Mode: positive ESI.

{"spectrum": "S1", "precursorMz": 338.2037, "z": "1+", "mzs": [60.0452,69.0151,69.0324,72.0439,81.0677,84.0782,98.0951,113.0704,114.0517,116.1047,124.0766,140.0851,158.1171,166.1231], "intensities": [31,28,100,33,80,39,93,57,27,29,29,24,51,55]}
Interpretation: Low-mass fragments fit 124.0766 C7H10NO+, 98.0951 C6H12N+, 72.0439 C3H6NO+, 60.0452 C2H6NO+. It comes off at 0.8 min.

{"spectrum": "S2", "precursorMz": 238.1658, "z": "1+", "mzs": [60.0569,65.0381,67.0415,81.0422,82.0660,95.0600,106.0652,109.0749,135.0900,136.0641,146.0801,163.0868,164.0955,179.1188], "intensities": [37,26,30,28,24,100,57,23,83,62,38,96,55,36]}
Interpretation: No annotation. It comes off at 0.8 min.

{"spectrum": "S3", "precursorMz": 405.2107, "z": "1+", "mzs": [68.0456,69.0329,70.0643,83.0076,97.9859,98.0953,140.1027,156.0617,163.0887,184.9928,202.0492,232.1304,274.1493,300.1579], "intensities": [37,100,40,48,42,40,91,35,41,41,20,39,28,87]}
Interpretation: Low-mass fragments fit 98.0953 C6H12N+, 70.0643 C4H8N+. Possible markers: 70.0643 (proline immonium). It comes off at 1.1 min.

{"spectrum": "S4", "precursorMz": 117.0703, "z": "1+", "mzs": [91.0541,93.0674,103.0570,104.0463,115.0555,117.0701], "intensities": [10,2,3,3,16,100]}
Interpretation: Ion formula probably C9H9+. It comes off at 1.2 min.

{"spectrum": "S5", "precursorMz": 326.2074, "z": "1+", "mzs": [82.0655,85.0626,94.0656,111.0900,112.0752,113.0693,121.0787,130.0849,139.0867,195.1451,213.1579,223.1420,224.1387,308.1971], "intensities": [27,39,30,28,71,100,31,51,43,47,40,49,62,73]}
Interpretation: Neutral losses: H2O to 308.1971. Candidate ion formulas, none certain: C16H28N3O4+ (score 0.69, explains 79%). The first would be C16H27N3O4 as [M+H]+. If C16H28N3O4+: fragment formulas: 308.1971 C16H26N3O3+, 224.1387 C11H18N3O2+, 223.1420 C12H19N2O2+, 213.1579 C11H21N2O2+, 139.0867 C7H11N2O+, 130.0849 C6H12NO2+, 113.0693 C5H9N2O+, 112.0752 C6H10NO+, 111.0900 C6H11N2+, 94.0656 C6H8N+, 82.0655 C5H8N+. It comes off at 1.2 min.

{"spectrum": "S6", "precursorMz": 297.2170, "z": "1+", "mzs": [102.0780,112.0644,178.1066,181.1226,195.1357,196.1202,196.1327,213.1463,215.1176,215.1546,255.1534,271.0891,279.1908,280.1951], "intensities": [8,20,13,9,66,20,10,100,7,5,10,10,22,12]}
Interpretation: Composition C16H29N2O3+; not identified further. A better scan would help confirm this. It comes off at 1.7 min.
Peak formulas, by exact mass: 181.1226 C11H17O2+ | 195.1357 C12H19O2+ | 196.1327 C11H18NO2+ | 213.1463 C12H21O3+ | 215.1546 C14H19N2+

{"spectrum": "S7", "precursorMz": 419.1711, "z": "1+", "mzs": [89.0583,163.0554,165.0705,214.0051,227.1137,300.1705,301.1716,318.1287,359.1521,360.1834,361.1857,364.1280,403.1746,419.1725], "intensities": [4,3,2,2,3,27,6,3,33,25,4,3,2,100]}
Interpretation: Neutral losses: C2H4O2 to 359.1521. Low-mass fragments fit 89.0583 C4H9O2+. It comes off at 1.7 min.

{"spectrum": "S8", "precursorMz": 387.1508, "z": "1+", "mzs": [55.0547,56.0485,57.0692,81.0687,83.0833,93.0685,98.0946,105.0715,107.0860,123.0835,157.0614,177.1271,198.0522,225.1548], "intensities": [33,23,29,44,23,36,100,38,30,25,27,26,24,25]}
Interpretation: Low-mass fragments fit 107.0860 C8H11+, 98.0946 C6H12N+, 57.0692 C4H9+, 56.0485 C3H6N+, 55.0547 C4H7+. It comes off at 1.7 min.

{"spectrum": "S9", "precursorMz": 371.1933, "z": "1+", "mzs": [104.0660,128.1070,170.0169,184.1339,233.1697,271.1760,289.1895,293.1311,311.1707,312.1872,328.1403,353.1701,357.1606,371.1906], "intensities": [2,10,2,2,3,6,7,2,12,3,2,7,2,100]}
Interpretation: Neutral losses: C2H4O2 to 311.1707. It comes off at 1.7 min.

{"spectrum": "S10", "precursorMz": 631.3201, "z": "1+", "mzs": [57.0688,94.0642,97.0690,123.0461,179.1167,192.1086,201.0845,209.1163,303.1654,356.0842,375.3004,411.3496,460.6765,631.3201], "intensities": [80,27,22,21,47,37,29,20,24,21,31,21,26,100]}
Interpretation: Low-mass fragments fit 57.0688 C4H9+. It comes off at 2.8 min.

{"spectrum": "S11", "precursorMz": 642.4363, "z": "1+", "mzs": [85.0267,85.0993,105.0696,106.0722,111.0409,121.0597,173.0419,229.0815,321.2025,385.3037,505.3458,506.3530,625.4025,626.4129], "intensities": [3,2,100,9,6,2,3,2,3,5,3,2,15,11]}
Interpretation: Ion formula probably C38H60NO7+. It comes off at 3.1 min.
Peak formulas, by exact mass: 105.0696 C8H9+ | 625.4025 C38H57O7+
Structure candidates for C38H56O7 [M+NH4]+, most likely first: CCCCCCCCCCCCCCCC(=O)OCC(O)C1OC(c2ccc(C)cc2)OC2COC(c3ccc(C)cc3)OC21 (in silico) (0.16) | something else (0.84)

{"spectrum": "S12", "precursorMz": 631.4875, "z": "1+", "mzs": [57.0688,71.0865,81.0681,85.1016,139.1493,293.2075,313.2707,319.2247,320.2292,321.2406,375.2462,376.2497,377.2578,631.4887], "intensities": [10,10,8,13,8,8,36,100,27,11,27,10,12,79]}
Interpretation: Low-mass fragments fit 139.1493 C10H19+, 85.1016 C6H13+, 71.0865 C5H11+, 57.0688 C4H9+. It comes off at 3.4 min.

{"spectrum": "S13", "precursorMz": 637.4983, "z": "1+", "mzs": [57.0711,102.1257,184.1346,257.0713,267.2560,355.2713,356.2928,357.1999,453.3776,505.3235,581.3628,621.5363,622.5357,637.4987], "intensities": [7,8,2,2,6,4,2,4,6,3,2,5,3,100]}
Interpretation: Low-mass fragments fit 57.0711 C4H9+. It comes off at 3.6 min.

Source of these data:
Organism: Antarctic bacteria
Mass spectrometer: Agilent QTOF
Treatment: sodium nitroprusside (SNP)
Medium: M1
Dataset: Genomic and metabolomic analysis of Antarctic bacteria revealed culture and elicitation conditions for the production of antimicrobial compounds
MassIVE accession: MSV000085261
